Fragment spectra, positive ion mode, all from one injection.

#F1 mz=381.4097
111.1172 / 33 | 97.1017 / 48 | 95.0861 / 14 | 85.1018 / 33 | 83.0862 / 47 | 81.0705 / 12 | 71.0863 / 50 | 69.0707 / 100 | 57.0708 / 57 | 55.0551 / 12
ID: Small ions: 97.1017 C7H13+, 71.0863 C5H11+, 69.0707 C5H9+. Formula: undetermined. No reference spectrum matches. tR 52.6 min.

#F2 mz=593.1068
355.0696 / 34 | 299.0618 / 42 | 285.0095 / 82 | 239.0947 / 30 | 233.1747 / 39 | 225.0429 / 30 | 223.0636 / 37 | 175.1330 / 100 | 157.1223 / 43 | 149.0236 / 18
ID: Likely siloxane background ion. tR 52.6 min.

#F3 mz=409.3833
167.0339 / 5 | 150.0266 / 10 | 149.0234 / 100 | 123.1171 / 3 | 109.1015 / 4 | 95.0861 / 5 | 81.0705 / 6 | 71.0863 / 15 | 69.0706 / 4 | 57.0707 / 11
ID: Small ions: 95.0861 C7H11+, 81.0705 C6H9+, 71.0863 C5H11+. Formula: undetermined. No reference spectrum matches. tR 52.6 min.

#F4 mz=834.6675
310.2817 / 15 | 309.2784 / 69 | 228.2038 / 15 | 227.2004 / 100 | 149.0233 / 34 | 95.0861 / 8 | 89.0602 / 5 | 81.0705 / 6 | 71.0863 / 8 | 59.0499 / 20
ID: Small ions: 95.0861 C7H11+, 71.0863 C5H11+, 59.0499 C3H7O+. Formula: undetermined. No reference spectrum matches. tR 52.6 min.

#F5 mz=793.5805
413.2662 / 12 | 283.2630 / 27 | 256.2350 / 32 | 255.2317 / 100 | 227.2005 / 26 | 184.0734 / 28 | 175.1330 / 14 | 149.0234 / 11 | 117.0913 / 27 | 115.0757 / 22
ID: Small ions: 117.0913 C6H13O2+, 115.0757 C6H11O2+. Formula: undetermined. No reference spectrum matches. tR 52.3 min.

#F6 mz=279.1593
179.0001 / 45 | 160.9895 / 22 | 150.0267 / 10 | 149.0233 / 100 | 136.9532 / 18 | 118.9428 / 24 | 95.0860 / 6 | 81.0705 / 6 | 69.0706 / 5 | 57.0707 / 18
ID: Small ions: 95.0860 C7H11+, 81.0705 C6H9+, 57.0707 C4H9+. Formula: undetermined. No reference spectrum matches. tR 52.6 min.

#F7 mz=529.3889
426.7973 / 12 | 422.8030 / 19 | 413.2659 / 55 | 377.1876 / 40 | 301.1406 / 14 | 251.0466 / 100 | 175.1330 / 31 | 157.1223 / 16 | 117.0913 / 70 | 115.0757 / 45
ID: Small ions: 117.0913 C6H13O2+, 115.0757 C6H11O2+. Formula: undetermined. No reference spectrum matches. tR 52.3 min.

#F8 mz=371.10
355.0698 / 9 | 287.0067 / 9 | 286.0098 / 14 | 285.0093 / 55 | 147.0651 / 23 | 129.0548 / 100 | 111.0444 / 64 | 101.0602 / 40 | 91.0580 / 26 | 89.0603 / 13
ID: Small ions: 129.0548 C6H9O3+, 111.0444 C6H7O2+, 101.0602 C5H9O2+. Formula: undetermined. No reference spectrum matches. tR 52.4 min.

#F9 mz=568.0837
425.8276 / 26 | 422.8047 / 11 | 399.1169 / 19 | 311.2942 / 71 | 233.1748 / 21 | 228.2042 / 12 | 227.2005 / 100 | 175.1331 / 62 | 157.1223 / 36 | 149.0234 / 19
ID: Formula: undetermined. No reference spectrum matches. tR 52.6 min.

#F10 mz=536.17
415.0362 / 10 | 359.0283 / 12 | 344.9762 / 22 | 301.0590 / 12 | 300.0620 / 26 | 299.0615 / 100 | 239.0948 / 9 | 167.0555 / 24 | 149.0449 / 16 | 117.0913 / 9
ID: Likely siloxane background ion. tR 52.5 min.

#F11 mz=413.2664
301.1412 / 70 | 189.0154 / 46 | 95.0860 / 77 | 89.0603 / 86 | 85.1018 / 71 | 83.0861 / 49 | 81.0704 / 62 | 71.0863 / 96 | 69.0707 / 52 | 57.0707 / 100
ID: Small ions: 89.0603 C4H9O2+, 71.0863 C5H11+, 57.0707 C4H9+. Formula: undetermined. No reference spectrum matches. tR 52.4 min.

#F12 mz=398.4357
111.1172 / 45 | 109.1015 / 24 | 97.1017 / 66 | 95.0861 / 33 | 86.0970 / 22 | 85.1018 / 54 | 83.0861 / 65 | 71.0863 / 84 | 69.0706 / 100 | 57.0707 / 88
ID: Small ions: 97.1017 C7H13+, 71.0863 C5H11+, 69.0706 C5H9+. Formula: undetermined. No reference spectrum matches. tR 52.6 min.

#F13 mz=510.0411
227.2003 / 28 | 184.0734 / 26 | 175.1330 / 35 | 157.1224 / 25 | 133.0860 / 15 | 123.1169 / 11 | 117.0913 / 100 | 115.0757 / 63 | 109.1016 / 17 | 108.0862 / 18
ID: Small ions: 117.0913 C6H13O2+, 115.0757 C6H11O2+, 109.1016 C8H13+. Formula: undetermined. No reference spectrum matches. tR 52.6 min.

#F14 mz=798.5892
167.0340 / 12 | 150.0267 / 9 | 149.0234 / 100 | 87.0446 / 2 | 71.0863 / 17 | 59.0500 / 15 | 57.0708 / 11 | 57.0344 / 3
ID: Small ions: 71.0863 C5H11+, 59.0500 C3H7O+. Formula: undetermined. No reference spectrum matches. tR 52.6 min.

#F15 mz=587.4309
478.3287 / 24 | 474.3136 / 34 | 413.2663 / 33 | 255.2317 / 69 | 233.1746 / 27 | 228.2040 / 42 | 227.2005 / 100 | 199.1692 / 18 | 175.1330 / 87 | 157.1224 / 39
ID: Formula: undetermined. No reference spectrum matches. tR 52.6 min.

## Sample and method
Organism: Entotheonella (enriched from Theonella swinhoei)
Instrument: Q Exactive
Project: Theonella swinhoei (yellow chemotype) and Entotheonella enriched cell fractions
